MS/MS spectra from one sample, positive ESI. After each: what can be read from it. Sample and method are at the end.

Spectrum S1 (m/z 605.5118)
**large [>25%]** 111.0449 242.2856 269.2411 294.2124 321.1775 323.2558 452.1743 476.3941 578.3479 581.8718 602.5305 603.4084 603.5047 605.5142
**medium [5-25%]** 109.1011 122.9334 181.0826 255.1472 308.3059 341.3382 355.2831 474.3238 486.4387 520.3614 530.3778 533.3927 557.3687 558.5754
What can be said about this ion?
Fragments with one fitting formula: 111.0449 C6H7O2+, 109.1011 C8H13+. No confident formula. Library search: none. RT = 708 s

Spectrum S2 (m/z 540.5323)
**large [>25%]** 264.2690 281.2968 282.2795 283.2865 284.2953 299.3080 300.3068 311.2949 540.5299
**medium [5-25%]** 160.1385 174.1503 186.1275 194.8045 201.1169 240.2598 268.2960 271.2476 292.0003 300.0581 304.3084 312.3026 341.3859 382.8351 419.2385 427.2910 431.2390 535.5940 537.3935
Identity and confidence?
Best ion formula, uncertain: C34H70NO3+. This scan alone may not settle the call. Some main peaks are unassigned, so the spectrum may be mixed. RT = 597 s

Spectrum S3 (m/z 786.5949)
**large [>25%]** 184.0719 [C5H15NO4P+]
**medium [5-25%]** 86.0949 87.0409 104.1015 105.1140 124.0843 157.1251 166.0558 175.1337 [C9H19O3+] 185.0749 227.1239 234.1791 243.1739 [C17H23O+] 265.2482 270.9821 393.2911 394.3048 [C20H45NO4P+] 399.2055 [C24H32O3P+] 413.2599 437.2423 546.6494 564.3210 623.4847 690.6382 [C44H84NO4+ (HO4P lost)] 691.6797 708.4617 784.5392 786.5911
What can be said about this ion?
A weak lead: PC 36:2, C44H85NO8P, [M]+. RT = 586 s

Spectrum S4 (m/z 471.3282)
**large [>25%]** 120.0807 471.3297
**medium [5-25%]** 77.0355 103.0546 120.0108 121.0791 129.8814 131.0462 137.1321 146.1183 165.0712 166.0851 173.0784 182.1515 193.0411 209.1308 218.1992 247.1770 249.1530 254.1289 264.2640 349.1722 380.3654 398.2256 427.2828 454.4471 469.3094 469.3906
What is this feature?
Fragments with one fitting formula: 120.0807 C8H10N+, 103.0546 C8H7+. Possible markers: 120.0807 (phenylalanine immonium). No confident formula. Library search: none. RT = 624 s

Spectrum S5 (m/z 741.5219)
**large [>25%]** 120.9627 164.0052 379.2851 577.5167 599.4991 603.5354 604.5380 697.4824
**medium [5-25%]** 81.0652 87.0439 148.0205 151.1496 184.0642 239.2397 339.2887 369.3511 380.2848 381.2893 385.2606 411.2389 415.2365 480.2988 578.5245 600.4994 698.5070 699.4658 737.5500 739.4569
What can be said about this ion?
Precursor loses C2H8NO4P to 600.4994. Fragments with one fitting formula: 151.1496 C11H19+, 87.0439 C4H7O2+. No confident formula. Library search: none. RT = 515 s

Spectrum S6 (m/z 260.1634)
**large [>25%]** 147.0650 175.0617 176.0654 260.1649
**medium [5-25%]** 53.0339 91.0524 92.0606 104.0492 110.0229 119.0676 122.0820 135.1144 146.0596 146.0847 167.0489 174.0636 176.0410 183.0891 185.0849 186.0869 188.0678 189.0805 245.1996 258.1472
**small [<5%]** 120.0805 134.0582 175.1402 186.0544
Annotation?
Likely 2-heptyl-3-hydroxy-4(1H)-Quinolone, CCCCCCCc1nc2ccccc2c(O)c1O or a close isomer (C16H21NO2, [M+H]+). RT = 475 s

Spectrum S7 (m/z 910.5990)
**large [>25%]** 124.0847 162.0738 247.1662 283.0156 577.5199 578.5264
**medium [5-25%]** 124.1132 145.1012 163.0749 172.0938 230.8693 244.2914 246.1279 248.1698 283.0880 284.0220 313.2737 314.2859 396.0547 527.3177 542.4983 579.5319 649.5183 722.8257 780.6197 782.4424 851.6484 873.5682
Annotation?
Fragments with one fitting formula: 145.1012 C11H13+, 124.1132 C8H14N+. No confident formula. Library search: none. RT = 795 s

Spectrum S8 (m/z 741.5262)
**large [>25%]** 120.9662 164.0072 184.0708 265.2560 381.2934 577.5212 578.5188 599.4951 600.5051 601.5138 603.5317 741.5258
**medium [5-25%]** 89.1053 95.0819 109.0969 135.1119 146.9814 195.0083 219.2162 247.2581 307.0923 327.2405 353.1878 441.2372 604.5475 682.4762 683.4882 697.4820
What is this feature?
Precursor loses C2H8NO4P to 600.5051. Fragments with one fitting formula: 135.1119 C5H15N2O2+. No confident formula. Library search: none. RT = 544 s

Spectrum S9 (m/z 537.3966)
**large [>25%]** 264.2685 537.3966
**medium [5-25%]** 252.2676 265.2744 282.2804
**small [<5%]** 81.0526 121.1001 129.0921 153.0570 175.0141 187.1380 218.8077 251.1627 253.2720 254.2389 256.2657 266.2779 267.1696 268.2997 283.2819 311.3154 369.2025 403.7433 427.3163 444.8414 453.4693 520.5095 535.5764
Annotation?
Best ion formula, uncertain: C28H57O9+. This spectrum alone may not be enough to confirm it. RT = 767 s

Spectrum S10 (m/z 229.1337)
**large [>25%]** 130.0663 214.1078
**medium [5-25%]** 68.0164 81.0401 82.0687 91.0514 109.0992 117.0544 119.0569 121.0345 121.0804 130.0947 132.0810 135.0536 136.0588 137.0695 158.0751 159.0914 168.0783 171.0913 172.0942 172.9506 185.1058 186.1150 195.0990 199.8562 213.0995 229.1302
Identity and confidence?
Likely formula C14H16N2O ([M+H]+, ion C14H17N2O+). Some main peaks are unassigned, so the spectrum may be mixed. RT = 290 s

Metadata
Source given for the study: Homo sapiens
Mass spectrometer: maXis
Preparation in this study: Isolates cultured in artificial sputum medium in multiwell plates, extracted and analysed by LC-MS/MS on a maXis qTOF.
Material: culture
Medium: artificial sputum medium
Project: CF Strains ASM Media
Accession: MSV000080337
